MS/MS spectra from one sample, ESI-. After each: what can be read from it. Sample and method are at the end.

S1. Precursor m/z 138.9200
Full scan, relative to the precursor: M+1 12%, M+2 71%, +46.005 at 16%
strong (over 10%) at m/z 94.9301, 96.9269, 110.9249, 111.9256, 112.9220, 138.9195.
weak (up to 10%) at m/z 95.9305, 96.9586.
Reads as inorganic or metal-containing ion. It comes off at 4.2 min. Energy setting: 40.

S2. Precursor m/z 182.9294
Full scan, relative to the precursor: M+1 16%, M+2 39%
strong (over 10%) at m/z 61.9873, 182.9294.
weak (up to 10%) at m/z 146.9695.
Reads as inorganic or metal-containing ion. It comes off at 4.2 min. Energy setting: 40.

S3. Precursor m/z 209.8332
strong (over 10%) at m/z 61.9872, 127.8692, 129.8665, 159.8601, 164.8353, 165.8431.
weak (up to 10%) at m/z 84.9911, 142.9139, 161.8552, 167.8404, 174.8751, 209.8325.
Reads as inorganic or metal-containing ion. It comes off at 4.2 min. Energy setting: 40.

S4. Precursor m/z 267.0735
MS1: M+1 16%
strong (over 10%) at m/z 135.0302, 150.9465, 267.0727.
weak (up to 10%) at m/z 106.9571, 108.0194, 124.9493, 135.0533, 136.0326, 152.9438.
Losses from the precursor: C5H8O4 to 135.0302. Assigned ions: 135.0302 C5H3N4O-, 108.0194 C4H2N3O-. Likely Inosine, O=c1nc[nH]c2c1ncn2C1OC(CO)C(O)C1O (C10H12N4O5, [M-H]-). Class: Purine nucleosides. It comes off at 4.2 min. Energy setting: 40.
Chance of each structure for C10H12N4O5 [M-H]-: Inosine, O=c1nc[nH]c2c1ncn2C1OC(CO)C(O)C1O 0.76 | not listed 0.24

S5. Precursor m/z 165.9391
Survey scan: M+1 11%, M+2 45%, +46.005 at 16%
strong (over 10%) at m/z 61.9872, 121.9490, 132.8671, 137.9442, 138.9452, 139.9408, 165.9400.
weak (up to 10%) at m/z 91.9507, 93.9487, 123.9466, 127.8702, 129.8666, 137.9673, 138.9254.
Reads as inorganic or metal-containing ion. It comes off at 4.2 min. Energy setting: 40.

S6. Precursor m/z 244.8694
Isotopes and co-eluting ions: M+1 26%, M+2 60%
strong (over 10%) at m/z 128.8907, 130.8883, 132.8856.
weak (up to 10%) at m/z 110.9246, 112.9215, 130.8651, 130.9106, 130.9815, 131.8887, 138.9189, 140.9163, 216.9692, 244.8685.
Reads as inorganic or metal-containing ion. It comes off at 4.2 min. Energy setting: 40.

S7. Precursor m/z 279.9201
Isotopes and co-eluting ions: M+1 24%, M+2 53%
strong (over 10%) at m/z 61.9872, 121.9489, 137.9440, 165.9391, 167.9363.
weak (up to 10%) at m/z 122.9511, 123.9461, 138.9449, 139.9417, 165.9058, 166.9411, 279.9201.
Reads as inorganic or metal-containing ion. It comes off at 4.2 min. Energy setting: 40.

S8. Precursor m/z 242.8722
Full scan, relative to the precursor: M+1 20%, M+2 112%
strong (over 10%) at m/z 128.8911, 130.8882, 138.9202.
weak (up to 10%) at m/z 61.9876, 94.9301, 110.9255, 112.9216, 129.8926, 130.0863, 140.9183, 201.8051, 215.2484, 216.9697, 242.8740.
Reads as inorganic or metal-containing ion. It comes off at 4.2 min. Energy setting: 40.

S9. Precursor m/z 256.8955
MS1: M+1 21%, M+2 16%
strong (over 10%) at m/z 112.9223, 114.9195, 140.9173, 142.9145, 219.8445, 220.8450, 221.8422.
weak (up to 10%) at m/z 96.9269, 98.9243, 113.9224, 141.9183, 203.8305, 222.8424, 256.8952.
Reads as inorganic or metal-containing ion. It comes off at 4.2 min. Energy setting: 40.

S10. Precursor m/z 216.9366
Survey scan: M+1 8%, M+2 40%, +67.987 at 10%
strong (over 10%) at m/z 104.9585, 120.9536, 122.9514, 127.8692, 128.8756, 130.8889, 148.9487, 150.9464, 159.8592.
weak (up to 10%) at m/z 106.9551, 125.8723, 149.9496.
Reads as inorganic or metal-containing ion. It comes off at 4.2 min. Energy setting: 40.

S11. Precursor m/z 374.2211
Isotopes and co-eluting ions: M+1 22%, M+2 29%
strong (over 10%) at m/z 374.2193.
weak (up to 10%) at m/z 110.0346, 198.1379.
Tentative composition C18H33ClN3O3-. This ion alone may not settle the call. It comes off at 4.2 min. Energy setting: 40.

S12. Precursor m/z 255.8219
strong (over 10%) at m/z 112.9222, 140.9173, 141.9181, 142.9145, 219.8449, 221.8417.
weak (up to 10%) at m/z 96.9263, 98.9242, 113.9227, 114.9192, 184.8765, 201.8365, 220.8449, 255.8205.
Reads as inorganic or metal-containing ion. It comes off at 4.2 min. Energy setting: 40.

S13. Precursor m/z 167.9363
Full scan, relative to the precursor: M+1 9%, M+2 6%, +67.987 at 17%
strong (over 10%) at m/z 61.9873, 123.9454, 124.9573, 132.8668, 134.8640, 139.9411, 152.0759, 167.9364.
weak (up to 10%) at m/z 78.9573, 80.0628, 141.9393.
Reads as inorganic or metal-containing ion. It comes off at 4.2 min. Energy setting: 40.

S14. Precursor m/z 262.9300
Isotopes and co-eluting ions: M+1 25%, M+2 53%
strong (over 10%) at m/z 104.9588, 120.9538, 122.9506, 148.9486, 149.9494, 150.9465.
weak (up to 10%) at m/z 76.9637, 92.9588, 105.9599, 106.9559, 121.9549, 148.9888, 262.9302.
Reads as inorganic or metal-containing ion. It comes off at 4.2 min. Energy setting: 40.

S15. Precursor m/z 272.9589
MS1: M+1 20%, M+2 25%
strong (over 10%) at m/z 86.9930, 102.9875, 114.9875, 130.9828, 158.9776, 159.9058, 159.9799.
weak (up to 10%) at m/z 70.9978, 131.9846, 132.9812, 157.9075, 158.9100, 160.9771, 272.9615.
Reads as inorganic or metal-containing ion. It comes off at 4.2 min. Energy setting: 40.

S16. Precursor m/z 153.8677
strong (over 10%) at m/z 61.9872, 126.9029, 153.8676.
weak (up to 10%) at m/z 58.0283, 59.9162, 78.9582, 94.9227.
Reads as inorganic or metal-containing ion. It comes off at 4.2 min. Energy setting: 40.

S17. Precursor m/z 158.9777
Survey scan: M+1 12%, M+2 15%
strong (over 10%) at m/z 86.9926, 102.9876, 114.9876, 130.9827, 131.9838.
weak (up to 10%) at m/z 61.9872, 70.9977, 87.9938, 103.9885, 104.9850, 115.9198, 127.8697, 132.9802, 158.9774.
Losses from the precursor: CO to 130.9827, CO2 to 114.9876. It comes off at 4.2 min. Energy setting: 40.

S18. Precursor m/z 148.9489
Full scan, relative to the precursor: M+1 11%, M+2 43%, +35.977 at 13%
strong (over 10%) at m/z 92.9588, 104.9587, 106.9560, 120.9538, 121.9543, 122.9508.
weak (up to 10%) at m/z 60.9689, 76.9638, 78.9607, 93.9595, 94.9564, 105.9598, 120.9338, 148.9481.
Reads as inorganic or metal-containing ion. It comes off at 4.2 min. Energy setting: 40.

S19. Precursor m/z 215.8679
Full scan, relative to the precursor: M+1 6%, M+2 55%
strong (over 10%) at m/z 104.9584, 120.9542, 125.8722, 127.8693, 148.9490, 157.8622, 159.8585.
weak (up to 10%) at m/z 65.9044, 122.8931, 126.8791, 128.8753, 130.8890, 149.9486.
Reads as inorganic or metal-containing ion. It comes off at 4.2 min. Energy setting: 40.

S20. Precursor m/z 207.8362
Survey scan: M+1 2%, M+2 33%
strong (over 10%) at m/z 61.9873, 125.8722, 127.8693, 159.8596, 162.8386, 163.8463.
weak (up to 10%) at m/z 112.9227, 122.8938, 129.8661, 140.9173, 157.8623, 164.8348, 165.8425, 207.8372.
Reads as inorganic or metal-containing ion. It comes off at 4.2 min. Energy setting: 40.

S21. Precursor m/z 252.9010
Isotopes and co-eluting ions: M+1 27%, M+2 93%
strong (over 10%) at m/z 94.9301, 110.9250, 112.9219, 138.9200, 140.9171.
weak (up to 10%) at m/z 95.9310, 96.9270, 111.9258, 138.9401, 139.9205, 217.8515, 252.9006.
Reads as inorganic or metal-containing ion. It comes off at 4.2 min. Energy setting: 40.

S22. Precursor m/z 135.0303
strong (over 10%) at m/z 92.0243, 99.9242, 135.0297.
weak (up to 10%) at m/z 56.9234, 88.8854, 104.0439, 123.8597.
The ion is C4H7O5-. May be an in-source fragment. The spectrum may be mixed. It comes off at 4.2 min. Energy setting: 40.

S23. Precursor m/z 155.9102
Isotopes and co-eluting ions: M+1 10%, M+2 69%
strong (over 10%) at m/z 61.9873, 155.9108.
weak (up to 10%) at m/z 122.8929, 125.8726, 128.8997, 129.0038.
Reads as inorganic or metal-containing ion. It comes off at 4.2 min. Energy setting: 40.

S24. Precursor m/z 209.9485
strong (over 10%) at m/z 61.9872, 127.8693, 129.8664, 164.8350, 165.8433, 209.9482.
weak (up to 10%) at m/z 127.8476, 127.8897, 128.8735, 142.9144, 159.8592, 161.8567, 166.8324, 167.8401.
Reads as inorganic or metal-containing ion. The spectrum may be mixed. It comes off at 4.2 min. Energy setting: 40.

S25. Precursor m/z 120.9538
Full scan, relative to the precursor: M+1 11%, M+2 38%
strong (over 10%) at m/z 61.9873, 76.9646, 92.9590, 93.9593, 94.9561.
Reads as inorganic or metal-containing ion. It comes off at 4.2 min. Energy setting: 40.

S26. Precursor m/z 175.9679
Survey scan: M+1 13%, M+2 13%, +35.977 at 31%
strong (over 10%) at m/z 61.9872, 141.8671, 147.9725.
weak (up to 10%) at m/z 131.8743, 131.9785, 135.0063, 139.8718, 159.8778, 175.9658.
Reads as inorganic or metal-containing ion. It comes off at 4.2 min. Energy setting: 40.

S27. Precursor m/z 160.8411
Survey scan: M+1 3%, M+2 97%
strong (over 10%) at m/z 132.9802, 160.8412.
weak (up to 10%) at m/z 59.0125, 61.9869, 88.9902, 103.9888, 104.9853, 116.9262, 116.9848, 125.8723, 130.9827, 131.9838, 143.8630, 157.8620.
Reads as inorganic or metal-containing ion. It comes off at 4.2 min. Energy setting: 40.

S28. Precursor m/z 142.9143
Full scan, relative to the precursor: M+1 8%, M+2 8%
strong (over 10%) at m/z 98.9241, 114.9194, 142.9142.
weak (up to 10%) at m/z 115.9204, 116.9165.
Reads as inorganic or metal-containing ion. It comes off at 4.2 min. Energy setting: 40.

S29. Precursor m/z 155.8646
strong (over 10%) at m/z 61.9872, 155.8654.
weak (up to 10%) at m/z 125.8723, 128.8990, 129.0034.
Reads as inorganic or metal-containing ion. The spectrum may be mixed. It comes off at 4.2 min. Energy setting: 40.

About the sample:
Sample origin: Homo sapiens
Instrument: Thermo Orbitrap Exploris 120
Sample: material: whole blood; method: negative ion mode, C18; chromatography: Reversed phase; ACQUITY UPLC BEH C18 (100 x 2.1mm,1.7um)
Project: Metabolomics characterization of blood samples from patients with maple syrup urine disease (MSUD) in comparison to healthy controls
